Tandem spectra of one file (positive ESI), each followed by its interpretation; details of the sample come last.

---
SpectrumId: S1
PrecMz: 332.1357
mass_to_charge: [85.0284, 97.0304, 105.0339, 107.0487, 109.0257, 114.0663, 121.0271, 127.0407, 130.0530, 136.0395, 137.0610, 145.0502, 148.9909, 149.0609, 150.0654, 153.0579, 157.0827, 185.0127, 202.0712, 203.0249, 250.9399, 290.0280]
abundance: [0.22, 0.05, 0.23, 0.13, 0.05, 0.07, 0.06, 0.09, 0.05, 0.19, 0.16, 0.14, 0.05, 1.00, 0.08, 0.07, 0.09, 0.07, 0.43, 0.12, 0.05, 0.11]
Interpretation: Small ions: 114.0663 C4H8N3O+, 85.0284 C4H5O2+. Eluted at 45 s.

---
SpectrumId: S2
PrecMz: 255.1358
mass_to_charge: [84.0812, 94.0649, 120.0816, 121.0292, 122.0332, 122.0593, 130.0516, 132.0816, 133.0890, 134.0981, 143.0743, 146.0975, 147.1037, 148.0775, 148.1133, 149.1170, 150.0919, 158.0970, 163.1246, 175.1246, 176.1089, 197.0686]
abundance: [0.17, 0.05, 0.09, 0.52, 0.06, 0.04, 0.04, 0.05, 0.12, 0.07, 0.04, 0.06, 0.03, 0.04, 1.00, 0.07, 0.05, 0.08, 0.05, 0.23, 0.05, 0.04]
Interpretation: C12H19N2O4+; most likely C12H18N2O4 as [M+H]+. No structure assigned. Eluted at 45 s.
Possible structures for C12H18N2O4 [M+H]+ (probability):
  pyrraline, NC(CCCCn1c(C=O)ccc1CO)C(=O)O, p=30%
  other, p=70%

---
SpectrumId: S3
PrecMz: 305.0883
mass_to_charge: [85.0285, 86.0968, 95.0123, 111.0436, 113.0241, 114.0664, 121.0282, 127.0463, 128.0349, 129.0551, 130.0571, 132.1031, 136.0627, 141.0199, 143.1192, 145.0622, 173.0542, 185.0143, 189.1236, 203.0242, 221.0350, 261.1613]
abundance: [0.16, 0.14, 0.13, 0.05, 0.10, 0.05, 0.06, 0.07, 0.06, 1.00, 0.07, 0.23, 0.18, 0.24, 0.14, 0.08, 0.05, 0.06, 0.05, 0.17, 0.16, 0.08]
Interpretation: Precursor loses C6H8O6 to 129.0551. Small ions: 141.0199 C6H5O4+, 86.0968 C5H12N+, 85.0285 C4H5O2+. Eluted at 46 s.

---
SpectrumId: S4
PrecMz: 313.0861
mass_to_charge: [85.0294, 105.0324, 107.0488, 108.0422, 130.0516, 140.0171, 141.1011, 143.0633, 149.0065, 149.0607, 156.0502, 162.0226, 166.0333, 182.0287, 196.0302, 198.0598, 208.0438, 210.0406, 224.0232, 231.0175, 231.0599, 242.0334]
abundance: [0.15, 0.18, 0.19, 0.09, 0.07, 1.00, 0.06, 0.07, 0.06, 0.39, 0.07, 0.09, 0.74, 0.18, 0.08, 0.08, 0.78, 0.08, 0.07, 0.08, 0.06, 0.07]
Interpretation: Tentatively Acetaminophen mercapturate, CC(=O)Nc1ccc(O)c(SCC(NC(C)=O)C(=O)O)c1 (C13H16N2O5S, [M+H]+). Class: Carboxylic acids and derivatives. Eluted at 79 s.
Possible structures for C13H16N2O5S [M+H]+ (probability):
  Acetaminophen mercapturate, CC(=O)Nc1ccc(O)c(SCC(NC(C)=O)C(=O)O)c1, p=70%
  other, p=30%

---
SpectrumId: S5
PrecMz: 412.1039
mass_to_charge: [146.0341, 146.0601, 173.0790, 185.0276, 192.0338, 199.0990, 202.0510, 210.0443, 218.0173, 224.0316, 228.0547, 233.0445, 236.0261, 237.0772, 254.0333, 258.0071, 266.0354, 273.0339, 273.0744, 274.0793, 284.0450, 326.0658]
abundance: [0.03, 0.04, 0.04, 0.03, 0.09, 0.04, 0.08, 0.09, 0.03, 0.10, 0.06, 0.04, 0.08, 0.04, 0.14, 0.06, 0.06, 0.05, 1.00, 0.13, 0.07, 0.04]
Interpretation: Tentative formulas, best first: C13H22N3O10S+ (93% of fragment height). Eluted at 80 s.

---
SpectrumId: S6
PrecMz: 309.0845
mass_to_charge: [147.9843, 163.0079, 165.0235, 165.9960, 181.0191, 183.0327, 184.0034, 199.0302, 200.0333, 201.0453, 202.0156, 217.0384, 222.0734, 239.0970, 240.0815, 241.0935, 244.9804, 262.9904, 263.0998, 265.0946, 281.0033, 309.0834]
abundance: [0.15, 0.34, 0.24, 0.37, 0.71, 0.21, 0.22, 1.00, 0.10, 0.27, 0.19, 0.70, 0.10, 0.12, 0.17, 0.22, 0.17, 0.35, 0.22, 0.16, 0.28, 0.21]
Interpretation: Likely calcium adduct ion: CaC14H21O3S+. Eluted at 120 s.

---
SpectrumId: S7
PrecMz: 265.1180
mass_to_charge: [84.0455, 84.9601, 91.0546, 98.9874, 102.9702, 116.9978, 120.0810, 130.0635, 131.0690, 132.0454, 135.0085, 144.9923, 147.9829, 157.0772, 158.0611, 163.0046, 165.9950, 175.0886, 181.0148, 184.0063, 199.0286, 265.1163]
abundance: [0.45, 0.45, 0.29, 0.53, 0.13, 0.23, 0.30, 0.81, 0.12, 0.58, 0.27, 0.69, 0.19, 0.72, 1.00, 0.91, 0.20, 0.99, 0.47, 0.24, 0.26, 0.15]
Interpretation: Small ions: 120.0810 C8H10N+, 91.0546 C7H7+, 84.0455 C4H6NO+. Eluted at 128 s.

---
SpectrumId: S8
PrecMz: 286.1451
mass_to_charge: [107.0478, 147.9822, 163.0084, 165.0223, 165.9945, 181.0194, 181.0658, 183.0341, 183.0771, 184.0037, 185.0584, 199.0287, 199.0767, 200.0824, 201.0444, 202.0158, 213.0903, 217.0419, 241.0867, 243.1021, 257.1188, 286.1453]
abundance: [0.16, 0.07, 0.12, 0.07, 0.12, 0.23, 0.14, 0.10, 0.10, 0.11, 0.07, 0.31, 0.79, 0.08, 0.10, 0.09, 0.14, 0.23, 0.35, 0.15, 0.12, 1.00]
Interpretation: C17H20NO3+; most likely C17H19NO3 as [M+H]+. No structure assigned. Eluted at 130 s.

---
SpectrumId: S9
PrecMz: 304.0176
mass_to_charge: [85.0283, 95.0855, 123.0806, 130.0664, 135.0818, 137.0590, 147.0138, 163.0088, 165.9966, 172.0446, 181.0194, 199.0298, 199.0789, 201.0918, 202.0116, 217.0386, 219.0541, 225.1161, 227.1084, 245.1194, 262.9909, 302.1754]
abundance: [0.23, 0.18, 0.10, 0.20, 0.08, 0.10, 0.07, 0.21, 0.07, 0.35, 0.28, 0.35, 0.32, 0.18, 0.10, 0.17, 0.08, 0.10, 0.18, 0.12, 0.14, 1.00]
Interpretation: Small ions: 95.0855 C7H11+, 85.0283 C4H5O2+. Eluted at 135 s.

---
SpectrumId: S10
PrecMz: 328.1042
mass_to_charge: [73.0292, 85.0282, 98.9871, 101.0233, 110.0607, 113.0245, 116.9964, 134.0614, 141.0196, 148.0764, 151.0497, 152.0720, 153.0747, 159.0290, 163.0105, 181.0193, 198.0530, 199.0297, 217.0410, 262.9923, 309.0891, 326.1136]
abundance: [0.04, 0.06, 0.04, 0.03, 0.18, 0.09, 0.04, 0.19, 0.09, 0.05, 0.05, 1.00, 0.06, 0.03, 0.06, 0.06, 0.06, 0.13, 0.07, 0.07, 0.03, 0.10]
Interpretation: [M+H]+ of C14H17NO8; probably Acetaminophen glucuronide, CC(=O)Nc1ccc(OC2OC(C(=O)O)C(O)C(O)C2O)cc1 or a near isomer. Class: Organooxygen compounds. Eluted at 147 s.
Possible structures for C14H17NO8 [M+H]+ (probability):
  CC(=O)Nc1ccccc1OC1OC(C(=O)O)C(O)C(O)C1O, p=28%
  Acetaminophen glucuronide, CC(=O)Nc1ccc(OC2OC(C(=O)O)C(O)C(O)C2O)cc1, p=20%
  other, p=52%

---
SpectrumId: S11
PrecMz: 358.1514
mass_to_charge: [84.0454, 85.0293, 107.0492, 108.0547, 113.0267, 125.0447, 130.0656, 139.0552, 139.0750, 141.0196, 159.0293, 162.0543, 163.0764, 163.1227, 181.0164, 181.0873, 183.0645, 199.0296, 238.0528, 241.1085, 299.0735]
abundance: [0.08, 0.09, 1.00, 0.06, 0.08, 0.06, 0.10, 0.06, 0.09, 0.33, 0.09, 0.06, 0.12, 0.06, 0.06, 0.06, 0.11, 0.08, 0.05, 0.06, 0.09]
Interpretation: Small ions: 130.0656 C9H8N+, 85.0293 C4H5O2+, 84.0454 C4H6NO+. Eluted at 149 s.

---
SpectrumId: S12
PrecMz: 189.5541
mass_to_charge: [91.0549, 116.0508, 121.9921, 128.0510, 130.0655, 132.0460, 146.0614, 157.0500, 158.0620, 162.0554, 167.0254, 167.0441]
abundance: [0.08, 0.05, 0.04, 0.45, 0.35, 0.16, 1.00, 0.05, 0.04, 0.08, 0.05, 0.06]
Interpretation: No annotation. Eluted at 152 s.

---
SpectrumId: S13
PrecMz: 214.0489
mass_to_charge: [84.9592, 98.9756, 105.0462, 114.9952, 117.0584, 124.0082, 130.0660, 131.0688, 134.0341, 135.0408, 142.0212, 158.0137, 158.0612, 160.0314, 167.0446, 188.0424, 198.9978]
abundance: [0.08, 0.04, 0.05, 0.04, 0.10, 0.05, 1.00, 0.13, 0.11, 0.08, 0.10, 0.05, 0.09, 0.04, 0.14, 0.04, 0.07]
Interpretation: Tentative composition C10H9NNaO3+. Eluted at 154 s.
Possible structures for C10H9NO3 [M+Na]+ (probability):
  2-(1H-indol-3-yl)ethaneperoxoic acid, O=C(Cc1c[nH]c2ccccc12)OO, p=38%
  5-hydroxyindole-3-acetic acid, O=C(O)Cc1c[nH]c2ccc(O)cc12, p=5%
  other, p=57%

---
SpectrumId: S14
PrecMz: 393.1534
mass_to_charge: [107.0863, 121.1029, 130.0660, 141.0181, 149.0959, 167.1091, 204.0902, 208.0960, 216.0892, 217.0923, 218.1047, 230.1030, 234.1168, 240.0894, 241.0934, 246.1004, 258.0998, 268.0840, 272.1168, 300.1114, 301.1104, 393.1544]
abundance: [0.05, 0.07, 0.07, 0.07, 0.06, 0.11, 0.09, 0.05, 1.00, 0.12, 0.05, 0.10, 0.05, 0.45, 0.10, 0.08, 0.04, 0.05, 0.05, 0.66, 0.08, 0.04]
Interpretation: Tentatively COC(=O)NC(C(=O)OC)C(O)Cc1c(C)nc2n(C)c3nc[nH]c3c(=O)n12 (C16H20N6O6, [M+H]+). Class: Carboxylic acids and derivatives. Eluted at 167 s.
Possible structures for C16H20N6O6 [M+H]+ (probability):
  COC(=O)NC(C(=O)OC)C(O)Cc1c(C)nc2n(C)c3nc[nH]c3c(=O)n12, p=64%
  COC(=O)NC(CC(O)c1c(C)nc2n(C)c3nc[nH]c3c(=O)n12)C(=O)OC (in silico), p=3%
  other, p=33%

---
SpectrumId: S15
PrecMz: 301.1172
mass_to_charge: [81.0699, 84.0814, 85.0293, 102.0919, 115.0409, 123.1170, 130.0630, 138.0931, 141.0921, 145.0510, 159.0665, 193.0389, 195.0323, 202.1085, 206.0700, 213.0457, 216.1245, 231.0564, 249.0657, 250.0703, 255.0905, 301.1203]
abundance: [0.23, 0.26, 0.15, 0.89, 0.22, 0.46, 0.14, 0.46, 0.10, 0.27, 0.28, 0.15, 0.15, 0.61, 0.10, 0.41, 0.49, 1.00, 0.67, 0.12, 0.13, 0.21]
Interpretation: Small ions: 138.0931 C8H12NO+, 123.1170 C9H15+, 84.0814 C5H10N+. Eluted at 178 s.

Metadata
Sample origin: Homo sapiens
MS platform: impact
Clinical group: type 1 diabetes
Method: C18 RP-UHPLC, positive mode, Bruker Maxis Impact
Material: Urine
Dataset: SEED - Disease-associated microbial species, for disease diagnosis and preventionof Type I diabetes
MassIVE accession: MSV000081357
